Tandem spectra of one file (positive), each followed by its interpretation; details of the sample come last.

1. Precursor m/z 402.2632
> 245.133=9
> 231.115=4
> 184.073=5
> 177.091=15 (C11H13O2+)
> 161.096=49 (C11H13O+)
> 145.065=5 (C10H9O+)
> 143.086=4
> 131.086=100 (C10H11+)
> 129.070=86 (C10H9+)
> 121.065=4 (C8H9O+)
> 117.070=38 (C9H9+)
> 105.034=4 (C7H5O+)
> 91.054=24 (C7H7+)
> 71.049=4 (C4H7O+)
Assignment: The ion is C24H36NO4+. A better scan would help confirm this. (p = 0.92). Eluted at 5.1 min.

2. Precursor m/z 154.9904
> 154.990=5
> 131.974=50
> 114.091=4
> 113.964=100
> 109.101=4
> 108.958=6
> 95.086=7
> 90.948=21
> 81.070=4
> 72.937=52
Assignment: Likely inorganic or metal-containing ion. (p = 0.80). Eluted at 5.1 min.

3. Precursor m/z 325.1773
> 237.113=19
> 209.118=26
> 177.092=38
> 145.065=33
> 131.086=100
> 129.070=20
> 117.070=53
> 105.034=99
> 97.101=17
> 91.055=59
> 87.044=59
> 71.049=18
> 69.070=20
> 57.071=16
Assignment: Small ions: 131.086 C10H11+, 129.070 C10H9+, 117.070 C9H9+, 97.101 C7H13+, 91.055 C7H7+, 87.044 C4H7O2+, 71.049 C4H7O+, 69.070 C5H9+, 57.071 C4H9+. Commonly read as 91.055 (benzyl or tropylium), though other structures fit. Candidate ion formulas, none certain: C14H30O6P+ (96% of fragment height); C16H25N2O5+ (100% of fragment height). Eluted at 5.2 min.

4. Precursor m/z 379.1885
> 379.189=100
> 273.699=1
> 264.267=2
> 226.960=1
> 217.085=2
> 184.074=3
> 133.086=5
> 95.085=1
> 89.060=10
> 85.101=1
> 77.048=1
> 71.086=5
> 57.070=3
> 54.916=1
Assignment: Small ions: 133.086 C6H13O3+, 95.085 C7H11+, 89.060 C4H9O2+, 85.101 C6H13+, 71.086 C5H11+, 57.070 C4H9+. Commonly read as 133.086 (polyethylene glycol unit), 89.060 (polyethylene glycol unit), though other structures fit. Eluted at 5.2 min.

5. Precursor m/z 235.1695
> 235.170=100 (C15H23O2+ (precursor))
> 195.088=1
> 179.107=22 (C11H15O2+ (C4H8 lost))
> 91.054=1 (C7H7+)
> 57.070=15 (C4H9+)
Assignment: [M+H]+ of C15H22O2; a weak lead is 3,5-Ditert-butyl-4-hydroxybenzaldehyde, CC(C)(C)c1cc(C=O)cc(C(C)(C)C)c1O or something close to it. (p = 0.59). Eluted at 5.2 min.
Ranked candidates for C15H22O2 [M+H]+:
  3,5-Ditert-butyl-4-hydroxybenzaldehyde, CC(C)(C)c1cc(C=O)cc(C(C)(C)C)c1O: 44%
  3,5-Di-tert-butylsalicylaldehyde, CC(C)(C)c1cc(C=O)c(O)c(C(C)(C)C)c1: 6%
  other: 50%

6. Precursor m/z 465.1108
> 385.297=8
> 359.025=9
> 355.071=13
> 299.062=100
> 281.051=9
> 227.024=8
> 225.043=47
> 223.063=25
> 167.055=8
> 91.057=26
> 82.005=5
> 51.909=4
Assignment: Likely siloxane background ion. (p = 0.95). Eluted at 5.2 min.

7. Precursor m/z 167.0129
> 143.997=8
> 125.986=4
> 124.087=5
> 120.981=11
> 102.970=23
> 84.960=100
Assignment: Likely inorganic or metal-containing ion. (p = 0.80). Eluted at 5.2 min.

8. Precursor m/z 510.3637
> 242.284=5 (C16H36N+)
> 157.123=47 (C9H17O2+)
> 115.075=17 (C6H11O2+)
> 99.080=22 (C6H11O+)
> 87.044=19 (C4H7O2+)
> 81.070=9 (C6H9+)
> 71.086=3
> 59.050=15 (C3H7O+)
> 57.034=100 (C3H5O+)
Assignment: Best ion formula, uncertain: C25H52NO9+. (p = 0.57). Eluted at 5.2 min.

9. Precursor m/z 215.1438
> 215.144=100 (C15H19O+ (precursor))
> 173.097=15 (C12H13O+ (C3H6 lost))
> 169.101=26 (C13H13+ (C2H6O lost))
> 159.080=38 (C11H11O+ (C4H8 lost))
> 155.087=50 (C12H11+ (C3H8O lost))
> 151.939=65
> 149.941=40
> 145.065=38 (C10H9O+ (C5H10 lost))
> 133.065=33 (C9H9O+ (C6H10 lost))
> 131.086=37 (C10H11+ (C5H8O lost))
> 117.070=32 (C9H9+ (C6H10O lost))
> 105.070=17 (C8H9+)
> 95.085=13 (C7H11+)
> 91.054=58 (C7H7+)
Assignment: The ion is C15H19O+. (p = 0.98). Eluted at 5.3 min.

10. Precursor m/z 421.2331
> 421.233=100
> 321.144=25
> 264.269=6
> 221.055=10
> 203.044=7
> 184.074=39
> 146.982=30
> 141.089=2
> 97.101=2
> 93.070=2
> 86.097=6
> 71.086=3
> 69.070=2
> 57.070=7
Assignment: Small ions: 86.097 C5H12N+, 71.086 C5H11+, 69.070 C5H9+, 57.070 C4H9+. Eluted at 5.3 min.

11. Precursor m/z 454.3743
> 437.348=13 (C23H49O7+ (NH3 lost))
> 283.175=20 (C12H27O7+)
> 243.233=4
> 177.112=20 (C8H17O4+)
> 133.086=60 (C6H13O3+)
> 117.091=4
> 89.060=100 (C4H9O2+)
> 87.045=4
> 85.101=20 (C6H13+)
> 71.086=21 (C5H11+)
> 57.070=26 (C4H9+)
Assignment: [M+NH4]+ of C23H48O7; a weak lead is CCCCCCCCCCCOCCOCCOCCOCCOCCOCCO or something close to it. Likely class: Organooxygen compounds. (p = 0.67). Eluted at 5.3 min.
Ranked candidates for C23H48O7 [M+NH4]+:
  CCCCCCCCCCCOCCOCCOCCOCCOCCOCCO: 67%
  other: 33%

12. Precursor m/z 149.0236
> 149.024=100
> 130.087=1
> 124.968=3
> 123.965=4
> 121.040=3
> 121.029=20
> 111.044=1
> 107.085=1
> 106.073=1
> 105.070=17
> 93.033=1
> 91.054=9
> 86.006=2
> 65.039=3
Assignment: The ion is C8H5O3+. Eluted at 5.3 min.

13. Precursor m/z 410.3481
> 393.322=18 (C21H45O6+ (NH3 lost))
> 239.149=30 (C10H23O6+)
> 184.073=16
> 177.112=10
> 151.097=3
> 133.086=52
> 97.102=3
> 95.086=8 (C7H11+)
> 89.060=100
> 87.044=13 (C4H7O2+)
> 85.101=18 (C6H13+)
> 71.086=21 (C5H11+)
> 69.070=4
> 57.070=33 (C4H9+)
Assignment: [M+NH4]+ of C21H44O6; a weak lead is 2-[2-[2-[2-(2-undecoxyethoxy)ethoxy]ethoxy]ethoxy]ethanol, CCCCCCCCCCCOCCOCCOCCOCCOCCO or something close to it. Likely class: Organooxygen compounds. (p = 0.57). Eluted at 5.4 min.
Ranked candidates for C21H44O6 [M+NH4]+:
  2-[2-[2-[2-(2-undecoxyethoxy)ethoxy]ethoxy]ethoxy]ethanol, CCCCCCCCCCCOCCOCCOCCOCCOCCO: 57%
  CC(C)CCCCCCCCOCCOCCOCCOCCOCCO: 6%
  CCCCCCCC(C)CCOCCOCCOCCOCCOCCO: 5%
  CCC(C)CCCCCCCOCCOCCOCCOCCOCCO: 5%
  other: 27%

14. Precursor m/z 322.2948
> 305.269=11 (C17H37O4+ (NH3 lost))
> 151.097=100 (C6H15O4+)
> 133.086=18
> 107.070=12 (C4H11O3+)
> 89.060=100
> 85.101=18 (C6H13+)
> 71.086=23 (C5H11+)
> 57.070=23 (C4H9+)
Assignment: [M+NH4]+ of C17H36O4; probably 2-[2-(2-undecoxyethoxy)ethoxy]ethanol, CCCCCCCCCCCOCCOCCOCCO or a near isomer. Likely class: Organooxygen compounds. (p = 0.72). Eluted at 5.4 min.
Ranked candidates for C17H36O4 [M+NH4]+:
  2-[2-(2-undecoxyethoxy)ethoxy]ethanol, CCCCCCCCCCCOCCOCCOCCO: 72%
  other: 28%

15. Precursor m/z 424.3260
> 379.306=37 (C20H43O6+ (CH3NO lost))
> 239.148=27 (C10H23O6+)
> 184.074=9
> 177.113=13 (C8H17O4+)
> 151.097=4 (C6H15O4+)
> 141.164=4
> 133.086=62 (C6H13O3+)
> 99.117=7 (C7H15+)
> 89.060=100 (C4H9O2+)
> 85.101=51 (C6H13+)
> 83.086=12 (C6H11+)
> 73.029=76 (C3H5O2+)
> 71.086=42 (C5H11+)
> 57.070=42 (C4H9+)
Assignment: Likely formula C21H42O7 ([M+NH4]+, ion C21H46NO7+). Likely class: Carboxylic acids and derivatives. (p = 0.82). Eluted at 5.4 min.
Ranked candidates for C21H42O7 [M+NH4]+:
  CCCCCCCCCCOCCOCCOCCOCCOCCOC=O (in silico): 17%
  other: 83%

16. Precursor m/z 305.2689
> 189.073=6
> 151.097=44 (C6H15O4+)
> 137.060=32
> 133.086=6
> 113.060=19 (C6H9O2+)
> 107.070=7 (C4H11O3+)
> 95.085=7 (C7H11+)
> 91.054=24 (C7H7+)
> 90.977=17
> 89.060=100
> 85.101=17 (C6H13+)
> 71.086=32 (C5H11+)
> 59.050=9 (C3H7O+)
> 57.070=39 (C4H9+)
Assignment: [M+H]+ of C17H36O4; a weak lead is 2-[2-(2-undecoxyethoxy)ethoxy]ethanol, CCCCCCCCCCCOCCOCCOCCO or something close to it. Likely class: Organooxygen compounds. (p = 0.67). Eluted at 5.4 min.
Ranked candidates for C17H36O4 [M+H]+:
  2-[2-(2-undecoxyethoxy)ethoxy]ethanol, CCCCCCCCCCCOCCOCCOCCO: 67%
  2-[2-[2-(2-methyldecoxy)ethoxy]ethoxy]ethanol, CCCCCCCCC(C)COCCOCCOCCO: 4%
  other: 29%

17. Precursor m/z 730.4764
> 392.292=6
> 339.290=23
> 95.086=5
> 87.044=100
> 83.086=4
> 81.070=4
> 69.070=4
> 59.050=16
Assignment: Small ions: 87.044 C4H7O2+, 59.050 C3H7O+. Candidate ion formulas, none certain: C38H68NO12+ (100% of fragment height). Eluted at 5.4 min.

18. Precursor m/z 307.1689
> 257.133=30 (C20H17+ (CH6O2 lost))
> 245.133=20 (C19H17+ (C2H6O2 lost))
> 217.102=15 (C17H13+ (C4H10O2 lost))
> 205.101=23 (C16H13+)
> 169.102=15 (C13H13+)
> 167.086=23 (C13H11+)
> 143.086=38 (C11H11+)
> 141.070=29 (C11H9+)
> 131.086=18 (C10H11+)
> 129.070=77 (C10H9+)
> 117.070=56 (C9H9+)
> 105.070=17 (C8H9+)
> 105.034=44 (C7H5O+)
> 91.054=100 (C7H7+)
Assignment: Likely formula C21H22O2 ([M+H]+, ion C21H23O2+). (p = 0.75). Eluted at 5.4 min.

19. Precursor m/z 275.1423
> 275.143=30 (C20H19O+ (precursor))
> 257.132=22 (C20H17+ (H2O lost))
> 229.101=12 (C18H13+ (C2H6O lost))
> 215.086=12 (C17H11+ (C3H8O lost))
> 179.086=18 (C14H11+ (C6H8O lost))
> 169.102=15 (C13H13+)
> 155.086=16 (C12H11+)
> 143.086=24 (C11H11+)
> 141.070=28 (C11H9+)
> 131.086=14 (C10H11+)
> 129.070=37 (C10H9+)
> 117.070=33 (C9H9+)
> 105.034=27 (C7H5O+)
> 91.054=100 (C7H7+)
Assignment: Likely formula C20H18O ([M+H]+, ion C20H19O+). (p = 0.75). Eluted at 5.4 min.

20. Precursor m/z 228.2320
> 228.232=100 (C14H30NO+ (precursor))
> 186.185=7 (C11H24NO+ (C3H6 lost))
> 163.965=19
> 134.962=3
> 121.065=11
> 119.975=16
> 116.952=3
> 109.101=9 (C8H13+)
> 97.101=4 (C7H13+)
> 95.086=10 (C7H11+)
> 88.076=4 (C4H10NO+)
> 83.086=4 (C6H11+)
> 69.070=7 (C5H9+)
> 57.070=4 (C4H9+)
Assignment: Best ion formula, uncertain: C14H30NO+. (p = 0.63). Eluted at 5.4 min.

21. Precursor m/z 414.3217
> 397.295=14 (C23H41O5+ (NH3 lost))
> 291.232=6
> 271.154=100 (C14H23O5+)
> 209.118=10 (C12H17O3+)
> 184.073=20 (C9H12O4+•)
> 177.112=8
> 165.091=43 (C10H13O2+)
> 133.086=28
> 121.065=60 (C8H9O+)
> 119.086=36 (C9H11+)
> 89.060=56
> 85.101=30 (C6H13+)
> 71.086=45 (C5H11+)
> 57.070=19 (C4H9+)
Assignment: Likely formula C23H40O5 ([M+NH4]+, ion C23H44NO5+). (p = 0.96). Eluted at 5.4 min.
Ranked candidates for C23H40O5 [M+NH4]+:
  CCCCCCC(C)(C)c1ccc(OCCOCCOCCOCCO)cc1: 30%
  other: 70%

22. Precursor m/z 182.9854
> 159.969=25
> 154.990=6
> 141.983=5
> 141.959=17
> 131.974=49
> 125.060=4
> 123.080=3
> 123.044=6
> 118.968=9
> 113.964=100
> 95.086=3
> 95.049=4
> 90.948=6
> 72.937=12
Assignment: Likely inorganic or metal-containing ion. (p = 0.80). Eluted at 5.4 min.

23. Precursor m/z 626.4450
> 242.285=8 (C16H36N+)
> 157.123=46 (C9H17O2+)
> 115.075=17 (C6H11O2+)
> 101.096=5 (C6H13O+)
> 99.081=21 (C6H11O+)
> 87.044=14 (C4H7O2+)
> 81.070=6 (C6H9+)
> 59.050=27 (C3H7O+)
> 57.034=100 (C3H5O+)
Assignment: Likely formula C31H60O11 ([M+NH4]+, ion C31H64NO11+). (p = 0.87). Eluted at 5.4 min.

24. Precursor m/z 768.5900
> 709.516=39 (C39H75NaO7P+ (C3H9N lost))
> 579.535=20
> 563.538=18
> 184.074=21
> 146.982=100 (C2H5NaO4P+)
> 97.101=14 (C7H13+)
> 95.086=17 (C7H11+)
> 86.097=94 (C5H12N+)
> 85.101=56 (C6H13+)
> 83.086=21 (C6H11+)
> 71.086=77 (C5H11+)
> 69.070=18 (C5H9+)
> 57.070=85 (C4H9+)
> 57.034=27 (C3H5O+)
Assignment: Best ion formula, uncertain: C42H84NNaO7P+. Likely class: Glycerophospholipids. (p = 0.85). Eluted at 5.4 min.

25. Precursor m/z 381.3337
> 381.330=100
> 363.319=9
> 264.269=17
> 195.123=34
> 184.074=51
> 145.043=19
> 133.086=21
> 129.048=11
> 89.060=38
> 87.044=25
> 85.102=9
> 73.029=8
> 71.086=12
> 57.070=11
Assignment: Small ions: 89.060 C4H9O2+, 87.044 C4H7O2+, 85.102 C6H13+, 73.029 C3H5O2+, 71.086 C5H11+, 57.070 C4H9+. Commonly read as 89.060 (polyethylene glycol unit), though other structures fit. Eluted at 5.5 min.

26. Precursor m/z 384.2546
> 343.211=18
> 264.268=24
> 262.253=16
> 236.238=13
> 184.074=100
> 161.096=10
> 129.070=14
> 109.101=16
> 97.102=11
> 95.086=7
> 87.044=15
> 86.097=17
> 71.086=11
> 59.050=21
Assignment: Small ions: 129.070 C10H9+, 109.101 C8H13+, 97.102 C7H13+, 95.086 C7H11+, 87.044 C4H7O2+, 86.097 C5H12N+, 71.086 C5H11+, 59.050 C3H7O+. Eluted at 5.5 min.

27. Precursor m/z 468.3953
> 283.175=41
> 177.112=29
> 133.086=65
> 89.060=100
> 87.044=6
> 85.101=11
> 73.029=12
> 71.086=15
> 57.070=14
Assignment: Small ions: 89.060 C4H9O2+, 87.044 C4H7O2+, 85.101 C6H13+, 73.029 C3H5O2+, 71.086 C5H11+, 57.070 C4H9+. Commonly read as 89.060 (polyethylene glycol unit), though other structures fit. Eluted at 5.5 min.

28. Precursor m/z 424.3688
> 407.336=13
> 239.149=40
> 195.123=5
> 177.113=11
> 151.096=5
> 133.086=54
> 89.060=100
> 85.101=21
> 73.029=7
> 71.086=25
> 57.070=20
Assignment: Small ions: 89.060 C4H9O2+, 85.101 C6H13+, 73.029 C3H5O2+, 71.086 C5H11+, 57.070 C4H9+. Commonly read as 89.060 (polyethylene glycol unit), though other structures fit. Eluted at 5.5 min.

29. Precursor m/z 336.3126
> 291.254=7 (C16H35O4+ (C2H7N lost))
> 179.092=12
> 151.097=100 (C6H15O4+)
> 133.086=18
> 109.101=3
> 97.101=4
> 95.086=9 (C7H11+)
> 89.060=89
> 85.101=31 (C6H13+)
> 83.086=9 (C6H11+)
> 81.070=6 (C6H9+)
> 73.029=64 (C3H5O2+)
> 71.086=35 (C5H11+)
> 57.070=26 (C4H9+)
Assignment: [M+NH4]+ of C18H38O4; probably Triethylene Glycol Monododecyl Ether, CCCCCCCCCCCCOCCOCCOCCO or a near isomer. Likely class: Organooxygen compounds. (p = 0.76). Eluted at 5.5 min.
Ranked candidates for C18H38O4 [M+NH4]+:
  Triethylene Glycol Monododecyl Ether, CCCCCCCCCCCCOCCOCCOCCO: 76%
  2-[2-[2-(10-methylundecoxy)ethoxy]ethoxy]ethanol, CC(C)CCCCCCCCCOCCOCCOCCO: 3%
  other: 21%

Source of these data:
Instrument: Q Exactive
Sample: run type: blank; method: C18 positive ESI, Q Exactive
Study: Amerindians UrbanizationGradient
